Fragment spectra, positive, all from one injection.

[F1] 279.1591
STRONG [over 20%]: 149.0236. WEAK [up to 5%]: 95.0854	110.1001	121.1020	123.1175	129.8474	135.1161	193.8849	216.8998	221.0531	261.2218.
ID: [M+H]+ of C16H22O4; a weak lead is Dibutyl phthalate, CCCCOC(=O)c1ccccc1C(=O)OCCCC or something close to it. Class: Benzene and substituted derivatives. Estimated probability 0.52. Eluted at 371 s.
Candidates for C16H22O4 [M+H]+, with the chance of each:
Dibutyl phthalate, CCCCOC(=O)c1ccccc1C(=O)OCCCC 52%
Diisobutyl phthalate, CC(C)COC(=O)c1ccccc1C(=O)OCC(C)C 7%
MEHP, CCCCC(CC)COC(=O)c1ccccc1C(=O)O 5%
something else 36%

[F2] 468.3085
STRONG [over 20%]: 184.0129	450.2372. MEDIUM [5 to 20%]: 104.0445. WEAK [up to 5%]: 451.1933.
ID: Ion formula C22H47NO7P+; adduct and structure open. A better scan would help confirm this. Some main peaks are unassigned, so the spectrum may be mixed. Eluted at 372 s.

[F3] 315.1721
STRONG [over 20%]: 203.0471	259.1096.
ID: Mass differences fit C4H8 to 259.1096. C16H28O4P+; most likely C16H27O4P as [M+H]+. No structure assigned. Estimated probability 0.83. Eluted at 372 s.

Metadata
Organism or sample type: Homo sapiens
Acquired on: LTQ Velos ETD
Material: blood plasma
Clinical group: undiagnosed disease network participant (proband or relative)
Method: LC-MS/MS lipidomics positive mode
Dataset: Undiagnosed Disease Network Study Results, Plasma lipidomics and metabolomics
